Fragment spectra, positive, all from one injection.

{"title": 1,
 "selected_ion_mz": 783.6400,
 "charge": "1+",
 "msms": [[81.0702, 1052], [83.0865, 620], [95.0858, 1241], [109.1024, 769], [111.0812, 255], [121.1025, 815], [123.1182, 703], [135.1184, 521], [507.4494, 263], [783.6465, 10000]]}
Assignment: By mass alone: 111.0812 C7H11O+, 95.0858 C7H11+, 81.0702 C6H9+. Observed at 8.7 min.

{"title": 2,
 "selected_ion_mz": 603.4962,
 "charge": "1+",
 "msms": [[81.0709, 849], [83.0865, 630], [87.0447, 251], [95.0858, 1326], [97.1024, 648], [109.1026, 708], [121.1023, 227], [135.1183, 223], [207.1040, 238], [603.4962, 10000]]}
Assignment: Ion formula probably C36H68NaO5+. Observed at 8.9 min.
Assigned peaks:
  81.0709: C6H9+
  83.0865: C6H11+
  87.0447: C4H7O2+
  95.0858: C7H11+
  603.4962: C36H68NaO5+ (precursor)

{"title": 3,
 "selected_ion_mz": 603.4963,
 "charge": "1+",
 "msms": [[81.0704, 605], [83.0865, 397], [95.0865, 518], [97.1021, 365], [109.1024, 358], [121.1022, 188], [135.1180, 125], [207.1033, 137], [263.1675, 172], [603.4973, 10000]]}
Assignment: Ion formula probably C36H68NaO5+. Observed at 8.7 min.
Assigned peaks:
  81.0704: C6H9+
  83.0865: C6H11+
  95.0865: C7H11+
  97.1021: C7H13+
  603.4973: C36H68NaO5+ (precursor)

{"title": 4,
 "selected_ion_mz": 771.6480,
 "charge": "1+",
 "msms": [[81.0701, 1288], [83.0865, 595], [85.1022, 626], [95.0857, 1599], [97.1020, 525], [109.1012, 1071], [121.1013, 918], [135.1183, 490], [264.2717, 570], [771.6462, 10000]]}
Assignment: C47H88NaO6+; most likely C47H88O6 as [M+Na]+. No structure assigned. A better scan would help confirm this. Observed at 8.7 min.
Assigned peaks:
  81.0701: C6H9+
  83.0865: C6H11+
  85.1022: C6H13+
  95.0857: C7H11+
  97.1020: C7H13+
  109.1012: C8H13+
  771.6462: C47H88NaO6+ (precursor)

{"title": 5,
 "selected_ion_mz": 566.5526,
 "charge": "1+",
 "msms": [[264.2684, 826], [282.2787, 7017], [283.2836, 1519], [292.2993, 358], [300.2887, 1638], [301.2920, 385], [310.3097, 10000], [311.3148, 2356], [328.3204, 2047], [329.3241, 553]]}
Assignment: A weak lead: Cer 36:1;O2, C36H71NO3, [M+H]+. A better scan would help confirm this. Observed at 8.9 min.
Assigned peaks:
  264.2684: C18H34N+
  282.2787: C18H36NO+
  300.2887: C18H38NO2+
  310.3097: C20H40NO+
  328.3204: C20H42NO2+

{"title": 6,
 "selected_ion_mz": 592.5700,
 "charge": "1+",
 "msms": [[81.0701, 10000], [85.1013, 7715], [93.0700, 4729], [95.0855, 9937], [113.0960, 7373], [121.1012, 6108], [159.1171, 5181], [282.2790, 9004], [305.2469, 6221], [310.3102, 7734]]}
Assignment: By mass alone: 159.1171 C12H15+, 113.0960 C7H13O+, 95.0855 C7H11+, 93.0700 C7H9+, 85.1013 C6H13+, 81.0701 C6H9+. Observed at 8.7 min.

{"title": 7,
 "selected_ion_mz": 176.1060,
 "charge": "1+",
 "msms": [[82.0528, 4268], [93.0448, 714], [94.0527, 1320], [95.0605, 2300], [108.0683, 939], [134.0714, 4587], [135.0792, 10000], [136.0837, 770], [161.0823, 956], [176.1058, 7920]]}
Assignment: By mass alone: 161.0823 C8H9N4+, 134.0714 C7H8N3+. Observed at 8.9 min.

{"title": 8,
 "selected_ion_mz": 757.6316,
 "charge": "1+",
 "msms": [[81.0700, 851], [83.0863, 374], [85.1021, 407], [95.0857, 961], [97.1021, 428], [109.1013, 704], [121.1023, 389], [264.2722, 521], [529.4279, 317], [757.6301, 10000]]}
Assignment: C46H86NaO6+; most likely C46H86O6 as [M+Na]+. No structure assigned. Class: Glycerolipids. Observed at 8.8 min.
Assigned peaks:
  81.0700: C6H9+
  83.0863: C6H11+
  85.1021: C6H13+
  95.0857: C7H11+
  97.1021: C7H13+
  109.1013: C8H13+
  757.6301: C46H86NaO6+ (precursor)

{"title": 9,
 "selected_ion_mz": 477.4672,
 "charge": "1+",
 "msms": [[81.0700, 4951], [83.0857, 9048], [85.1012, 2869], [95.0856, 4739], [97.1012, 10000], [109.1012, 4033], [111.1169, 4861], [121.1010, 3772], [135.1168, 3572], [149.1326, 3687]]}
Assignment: C32H61O2+; most likely C32H60O2 as [M+H]+. No structure assigned. Observed at 8.7 min.
Chance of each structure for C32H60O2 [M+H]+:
  tetradecyl (8Z,11Z)-octadeca-8,11-dienoate, CCCCCCC=CCC=CCCCCCCC(=O)OCCCCCCCCCCCCCC: 0.28
  11-methyltridecyl (9Z,12Z)-octadeca-9,12-dienoate, CCCCCC=CCC=CCCCCCCCC(=O)OCCCCCCCCCCC(C)CC: 0.09
  12-methyltridecyl (9Z,12Z)-octadeca-9,12-dienoate, CCCCCC=CCC=CCCCCCCCC(=O)OCCCCCCCCCCCC(C)C: 0.04
  other: 0.59
Assigned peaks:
  81.0700: C6H9+
  83.0857: C6H11+
  85.1012: C6H13+
  95.0856: C7H11+
  97.1012: C7H13+
  109.1012: C8H13+
  111.1169: C8H15+

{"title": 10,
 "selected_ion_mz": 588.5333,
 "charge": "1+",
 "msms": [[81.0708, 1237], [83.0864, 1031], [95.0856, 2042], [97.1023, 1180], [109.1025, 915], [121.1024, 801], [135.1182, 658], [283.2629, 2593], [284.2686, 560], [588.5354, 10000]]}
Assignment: Ion formula probably C36H71NNaO3+. This ion alone may not settle the call. Observed at 9.0 min.
Assigned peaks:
  81.0708: C6H9+
  83.0864: C6H11+
  95.0856: C7H11+
  283.2629: C18H35O2+
  588.5354: C36H71NNaO3+ (precursor)

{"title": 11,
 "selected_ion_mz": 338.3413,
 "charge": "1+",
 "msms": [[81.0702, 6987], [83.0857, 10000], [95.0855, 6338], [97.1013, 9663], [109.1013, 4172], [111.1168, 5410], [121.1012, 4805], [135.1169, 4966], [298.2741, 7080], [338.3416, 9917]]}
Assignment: C22H44NO+; most likely C22H43NO as [M+H]+. No structure assigned. Class: Fatty Acyls. Observed at 9.0 min.
Assigned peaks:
  81.0702: C6H9+
  83.0857: C6H11+
  95.0855: C7H11+
  97.1013: C7H13+
  109.1013: C8H13+
  111.1168: C8H15+
  338.3416: C22H44NO+ (precursor)

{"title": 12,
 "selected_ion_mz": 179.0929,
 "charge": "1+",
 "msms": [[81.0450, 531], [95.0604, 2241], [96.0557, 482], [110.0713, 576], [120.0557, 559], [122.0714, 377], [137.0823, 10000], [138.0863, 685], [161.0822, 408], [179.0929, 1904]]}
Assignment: C8H11N4O+; most likely C8H10N4O as [M+H]+. No structure assigned. Observed at 9.0 min.
Assigned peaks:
  81.0450: C4H5N2+ (loss of C4H6N2O)
  95.0604: C5H7N2+ (loss of C3H4N2O)
  96.0557: C4H6N3+ (loss of C4H5NO)
  110.0713: C5H8N3+ (loss of C3H3NO)
  120.0557: C6H6N3+ (loss of C2H5NO)
  137.0823: C6H9N4+ (loss of C2H2O)
  161.0822: C8H9N4+ (loss of H2O)
  179.0929: C8H11N4O+ (precursor)

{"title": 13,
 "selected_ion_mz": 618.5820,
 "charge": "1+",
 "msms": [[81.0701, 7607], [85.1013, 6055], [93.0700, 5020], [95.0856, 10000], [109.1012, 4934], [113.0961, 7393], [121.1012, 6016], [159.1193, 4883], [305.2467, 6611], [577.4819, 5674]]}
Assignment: By mass alone: 113.0961 C7H13O+, 109.1012 C8H13+, 95.0856 C7H11+, 93.0700 C7H9+, 85.1013 C6H13+, 81.0701 C6H9+. Tentative formulas, best first: C40H76NO3+ (74% of fragment height). Observed at 8.7 min.

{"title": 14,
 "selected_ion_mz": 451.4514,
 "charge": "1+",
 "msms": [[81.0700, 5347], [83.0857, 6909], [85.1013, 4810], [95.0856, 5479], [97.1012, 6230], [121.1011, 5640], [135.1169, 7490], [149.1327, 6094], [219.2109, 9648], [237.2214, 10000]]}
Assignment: Ion formula probably C30H59O2+. Observed at 8.8 min.
Assigned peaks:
  81.0700: C6H9+
  83.0857: C6H11+
  85.1013: C6H13+
  95.0856: C7H11+
  97.1012: C7H13+
  219.2109: C16H27+
  237.2214: C16H29O+

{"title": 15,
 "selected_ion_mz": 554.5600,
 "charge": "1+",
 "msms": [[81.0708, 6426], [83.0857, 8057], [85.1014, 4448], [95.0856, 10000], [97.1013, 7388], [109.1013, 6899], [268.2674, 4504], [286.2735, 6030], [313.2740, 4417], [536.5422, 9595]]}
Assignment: By mass alone: 109.1013 C8H13+, 97.1013 C7H13+, 95.0856 C7H11+, 85.1014 C6H13+, 83.0857 C6H11+. Observed at 8.8 min.

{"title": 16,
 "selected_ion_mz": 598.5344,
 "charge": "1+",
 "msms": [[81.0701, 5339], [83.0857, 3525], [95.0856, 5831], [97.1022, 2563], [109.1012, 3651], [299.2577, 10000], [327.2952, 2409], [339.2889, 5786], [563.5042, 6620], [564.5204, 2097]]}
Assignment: By mass alone: 109.1012 C8H13+, 95.0856 C7H11+, 83.0857 C6H11+, 81.0701 C6H9+. Observed at 8.8 min.

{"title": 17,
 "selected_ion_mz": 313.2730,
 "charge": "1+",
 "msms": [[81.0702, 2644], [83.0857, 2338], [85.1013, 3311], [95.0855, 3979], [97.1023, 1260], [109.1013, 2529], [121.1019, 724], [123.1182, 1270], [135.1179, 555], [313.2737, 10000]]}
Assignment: A weak lead: MG 16:0, C19H38O4, [M+H-H2O]+. Observed at 8.9 min.
Assigned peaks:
  81.0702: C6H9+
  83.0857: C6H11+
  85.1013: C6H13+
  95.0855: C7H11+
  109.1013: C8H13+
  313.2737: C19H37O3+ (precursor)

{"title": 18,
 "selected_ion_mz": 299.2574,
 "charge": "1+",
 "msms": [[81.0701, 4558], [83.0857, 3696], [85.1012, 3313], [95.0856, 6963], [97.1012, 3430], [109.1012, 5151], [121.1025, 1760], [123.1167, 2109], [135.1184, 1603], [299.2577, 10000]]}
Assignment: Ion formula probably C18H35O3+. Observed at 9.0 min.
Assigned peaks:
  81.0701: C6H9+
  83.0857: C6H11+
  85.1012: C6H13+
  95.0856: C7H11+
  97.1012: C7H13+
  109.1012: C8H13+
  299.2577: C18H35O3+ (precursor)

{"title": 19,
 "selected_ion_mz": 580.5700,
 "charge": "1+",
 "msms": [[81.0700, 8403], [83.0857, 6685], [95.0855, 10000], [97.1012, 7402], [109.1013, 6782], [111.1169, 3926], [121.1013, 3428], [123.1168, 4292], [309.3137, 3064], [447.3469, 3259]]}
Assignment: By mass alone: 111.1169 C8H15+, 109.1013 C8H13+, 97.1012 C7H13+, 95.0855 C7H11+, 83.0857 C6H11+, 81.0700 C6H9+. Observed at 8.7 min.

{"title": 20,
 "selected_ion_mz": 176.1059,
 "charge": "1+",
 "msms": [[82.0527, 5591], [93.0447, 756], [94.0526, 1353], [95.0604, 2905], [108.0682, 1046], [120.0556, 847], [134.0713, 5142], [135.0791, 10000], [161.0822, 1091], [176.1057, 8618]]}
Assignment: By mass alone: 161.0822 C8H9N4+, 134.0713 C7H8N3+, 120.0556 C6H6N3+. Observed at 8.7 min.

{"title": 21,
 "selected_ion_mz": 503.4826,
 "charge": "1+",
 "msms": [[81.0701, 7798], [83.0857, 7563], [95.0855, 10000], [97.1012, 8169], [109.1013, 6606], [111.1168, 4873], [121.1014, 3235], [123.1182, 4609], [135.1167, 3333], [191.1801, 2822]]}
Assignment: A weak lead: FA 34:3, C34H62O2, [M+H]+. Observed at 8.8 min.
Assigned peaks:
  81.0701: C6H9+
  83.0857: C6H11+
  95.0855: C7H11+
  97.1012: C7H13+
  109.1013: C8H13+
  111.1168: C8H15+
  191.1801: C14H23+

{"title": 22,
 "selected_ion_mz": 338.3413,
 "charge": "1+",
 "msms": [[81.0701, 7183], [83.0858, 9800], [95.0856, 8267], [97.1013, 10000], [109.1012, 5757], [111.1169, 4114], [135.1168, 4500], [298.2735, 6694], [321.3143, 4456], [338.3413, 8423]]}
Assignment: C22H44NO+; most likely C22H43NO as [M+H]+. No structure assigned. Observed at 8.7 min.
Assigned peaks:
  81.0701: C6H9+
  83.0858: C6H11+
  95.0856: C7H11+
  97.1013: C7H13+
  109.1012: C8H13+
  111.1169: C8H15+
  321.3143: C22H41O+ (loss of NH3)
  338.3413: C22H44NO+ (precursor)

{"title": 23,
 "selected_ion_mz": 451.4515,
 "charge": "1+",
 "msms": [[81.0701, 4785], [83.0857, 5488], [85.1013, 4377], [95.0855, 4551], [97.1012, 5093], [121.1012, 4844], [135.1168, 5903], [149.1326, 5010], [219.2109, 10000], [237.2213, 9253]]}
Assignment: Ion formula probably C30H59O2+. Observed at 8.7 min.
Assigned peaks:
  81.0701: C6H9+
  83.0857: C6H11+
  85.1013: C6H13+
  95.0855: C7H11+
  97.1012: C7H13+
  219.2109: C16H27+
  237.2213: C16H29O+

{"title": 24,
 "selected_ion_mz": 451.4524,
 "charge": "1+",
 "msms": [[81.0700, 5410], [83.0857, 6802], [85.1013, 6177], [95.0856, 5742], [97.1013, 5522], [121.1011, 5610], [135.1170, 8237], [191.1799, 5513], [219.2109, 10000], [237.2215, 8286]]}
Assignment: Ion formula probably C30H59O2+. Observed at 9.0 min.
Assigned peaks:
  81.0700: C6H9+
  83.0857: C6H11+
  85.1013: C6H13+
  95.0856: C7H11+
  97.1013: C7H13+
  191.1799: C14H23+
  219.2109: C16H27+
  237.2215: C16H29O+

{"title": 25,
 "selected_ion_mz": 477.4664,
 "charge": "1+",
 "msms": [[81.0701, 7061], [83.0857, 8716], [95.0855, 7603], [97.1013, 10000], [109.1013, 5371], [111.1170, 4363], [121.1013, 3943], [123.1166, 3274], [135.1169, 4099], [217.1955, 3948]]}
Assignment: C32H61O2+; most likely C32H60O2 as [M+H]+. No structure assigned. Observed at 8.9 min.
Chance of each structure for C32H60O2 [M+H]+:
  tetradecyl (8Z,11Z)-octadeca-8,11-dienoate, CCCCCCC=CCC=CCCCCCCC(=O)OCCCCCCCCCCCCCC: 0.28
  11-methyltridecyl (9Z,12Z)-octadeca-9,12-dienoate, CCCCCC=CCC=CCCCCCCCC(=O)OCCCCCCCCCCC(C)CC: 0.09
  12-methyltridecyl (9Z,12Z)-octadeca-9,12-dienoate, CCCCCC=CCC=CCCCCCCCC(=O)OCCCCCCCCCCCC(C)C: 0.04
  other: 0.59
Assigned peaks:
  81.0701: C6H9+
  83.0857: C6H11+
  95.0855: C7H11+
  97.1013: C7H13+
  109.1013: C8H13+
  111.1170: C8H15+
  217.1955: C16H25+

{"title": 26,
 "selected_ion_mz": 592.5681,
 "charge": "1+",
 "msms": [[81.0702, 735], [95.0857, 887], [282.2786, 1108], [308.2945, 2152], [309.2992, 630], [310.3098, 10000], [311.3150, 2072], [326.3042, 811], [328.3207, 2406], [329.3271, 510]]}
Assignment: C38H74NO3+; most likely C38H73NO3 as [M+H]+. No structure assigned. A better scan would help confirm this. Observed at 9.0 min.
Chance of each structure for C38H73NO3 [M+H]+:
  2-(octadecanoylamino)ethyl (Z)-octadec-9-enoate, CCCCCCCCC=CCCCCCCCC(=O)OCCNC(=O)CCCCCCCCCCCCCCCCC: 0.44
  N-(2-hydroxyethyl)-N-[(Z)-octadec-9-enoyl]octadecanamide, CCCCCCCCC=CCCCCCCCC(=O)N(CCO)C(=O)CCCCCCCCCCCCCCCCC: 0.06
  other: 0.50
Assigned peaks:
  81.0702: C6H9+
  95.0857: C7H11+
  282.2786: C18H36NO+
  308.2945: C20H38NO+
  310.3098: C20H40NO+
  326.3042: C20H40NO2+
  328.3207: C20H42NO2+

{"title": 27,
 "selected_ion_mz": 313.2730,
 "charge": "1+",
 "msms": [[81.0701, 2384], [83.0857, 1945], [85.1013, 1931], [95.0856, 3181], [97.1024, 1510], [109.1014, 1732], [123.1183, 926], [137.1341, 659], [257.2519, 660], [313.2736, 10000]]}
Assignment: Ion formula C19H37O3+; adduct and structure open. A better scan would help confirm this. Observed at 9.0 min.
Assigned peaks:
  81.0701: C6H9+
  83.0857: C6H11+
  85.1013: C6H13+
  95.0856: C7H11+
  109.1014: C8H13+
  313.2736: C19H37O3+ (precursor)

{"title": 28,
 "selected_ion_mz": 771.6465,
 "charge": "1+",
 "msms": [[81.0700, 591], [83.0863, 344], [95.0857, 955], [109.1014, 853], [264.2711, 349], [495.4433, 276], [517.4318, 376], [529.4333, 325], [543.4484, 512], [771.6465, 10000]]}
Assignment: C47H88NaO6+; most likely C47H88O6 as [M+Na]+. No structure assigned. Class: Glycerolipids. A better scan would help confirm this. Observed at 8.8 min.
Assigned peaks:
  81.0700: C6H9+
  83.0863: C6H11+
  95.0857: C7H11+
  109.1014: C8H13+
  495.4433: C31H59O4+
  771.6465: C47H88NaO6+ (precursor)

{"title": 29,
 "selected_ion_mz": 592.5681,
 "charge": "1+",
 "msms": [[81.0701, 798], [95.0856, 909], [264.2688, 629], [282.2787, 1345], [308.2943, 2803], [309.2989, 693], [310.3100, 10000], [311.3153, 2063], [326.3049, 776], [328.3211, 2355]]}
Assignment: [M+H]+ of C38H73NO3; a weak lead is 2-(octadecanoylamino)ethyl (Z)-octadec-9-enoate, CCCCCCCCC=CCCCCCCCC(=O)OCCNC(=O)CCCCCCCCCCCCCCCCC or something close to it. Observed at 8.9 min.
Chance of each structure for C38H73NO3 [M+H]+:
  2-(octadecanoylamino)ethyl (Z)-octadec-9-enoate, CCCCCCCCC=CCCCCCCCC(=O)OCCNC(=O)CCCCCCCCCCCCCCCCC: 0.52
  N-(2-hydroxyethyl)-N-[(Z)-octadec-9-enoyl]octadecanamide, CCCCCCCCC=CCCCCCCCC(=O)N(CCO)C(=O)CCCCCCCCCCCCCCCCC: 0.08
  other: 0.40
Assigned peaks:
  81.0701: C6H9+
  95.0856: C7H11+
  264.2688: C18H34N+
  282.2787: C18H36NO+
  308.2943: C20H38NO+
  310.3100: C20H40NO+
  326.3049: C20H40NO2+
  328.3211: C20H42NO2+

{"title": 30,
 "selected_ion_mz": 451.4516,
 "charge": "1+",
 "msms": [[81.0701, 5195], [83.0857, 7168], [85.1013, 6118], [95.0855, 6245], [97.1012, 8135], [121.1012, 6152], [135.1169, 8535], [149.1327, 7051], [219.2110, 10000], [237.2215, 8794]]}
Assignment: Ion formula probably C30H59O2+. Observed at 8.9 min.
Assigned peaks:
  81.0701: C6H9+
  83.0857: C6H11+
  85.1013: C6H13+
  95.0855: C7H11+
  97.1012: C7H13+
  219.2110: C16H27+
  237.2215: C16H29O+

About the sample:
Mass spectrometer: Q Exactive
Preparation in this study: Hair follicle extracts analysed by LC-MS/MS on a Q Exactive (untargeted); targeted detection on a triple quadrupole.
Run type: standard
Data set: hair follicles propimycin detection
